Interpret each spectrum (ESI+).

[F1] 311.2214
Low [≤ 10 %]:
125.0963 [C8H13O+],275.2002 [C18H27O2+ (loss of 2 H2O)],55.0552 [C4H7+],99.0808 [C6H11O+],81.0706 [C6H9+],83.0863 [C6H11+],67.0550 [C5H7+],69.0707 [C5H9+],95.0861,107.0857,79.0549,93.0705,244.9507,57.0706,91.0546
Mid [10–30 %]:
71.0864 [C5H11+],97.1017 [C7H13+]
Top [> 70 %]:
293.2108 [C18H29O3+ (loss of H2O)]
ID: Likely formula C18H30O4 ([M+H]+, ion C18H31O4+). Likely class: Fatty Acyls.

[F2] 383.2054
Low [≤ 10 %]:
365.2346,241.1578 [C17H21O+]
Mid [10–30 %]:
383.2050 [C20H31O7+ precursor],259.1699 [C17H23O2+],171.1169 [C13H15+],301.1787 [C19H25O3+ (loss of CH6O4)],75.0446 [C3H7O2+],273.1851 [C18H25O2+],99.0807 [C6H11O+],157.1011 [C12H13+],159.1167 [C12H15+],135.0802 [C9H11O+],195.1162 [C15H15+]
High [30–70 %]:
231.1371 [C15H19O2+],57.0343 [C3H5O+],319.1905 [C19H27O4+ (loss of CH2O2 + H2O)],59.0500 [C3H7O+]
Top [> 70 %]:
365.1946 [C20H29O6+ (loss of H2O)]
ID: Tentative composition C20H31O7+.

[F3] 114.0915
Low [≤ 10 %]:
79.0548 [C6H7+ (loss of H2O + NH3)],96.0811 [C6H10N+ (loss of H2O)],69.0706 [C5H9+ (loss of CH3NO)],71.0297,80.0350,97.0651 [C6H9O+ (loss of NH3)],68.0501 [C4H6N+ (loss of C2H6O)]
Top [> 70 %]:
114.0915 [C6H12NO+ precursor]
ID: [M+H]+ of C6H11NO; best candidate, uncertain: Caprolactam, OC1=NCCCCC1.
Structure candidates, most likely first: 66% Caprolactam, OC1=NCCCCC1 as [M+H]+ | 4% Aminocaproic acid, NCCCCCC(=O)O as [M+H-H2O]+ | 30% something else

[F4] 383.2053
Low [≤ 10 %]:
114.0918
Mid [10–30 %]:
119.0856 [C9H11+],121.1007 [C9H13+],145.1008 [C11H13+],159.1166 [C12H15+],187.1115 [C13H15O+],147.0803 [C10H11O+],337.1988,319.1906 [C19H27O4+ (loss of CH2O2 + H2O)],83.0497 [C5H7O+],107.0856 [C8H11+],93.0704 [C7H9+],105.0703 [C8H9+],79.0546 [C6H7+],347.1830
High [30–70 %]:
365.1960 [C20H29O6+ (loss of H2O)],95.0495 [C6H7O+]
Top [> 70 %]:
383.2048 [C20H31O7+ precursor]
ID: Tentative composition C20H31O7+.

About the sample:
Mass spectrometer: Q Exactive Orbitrap
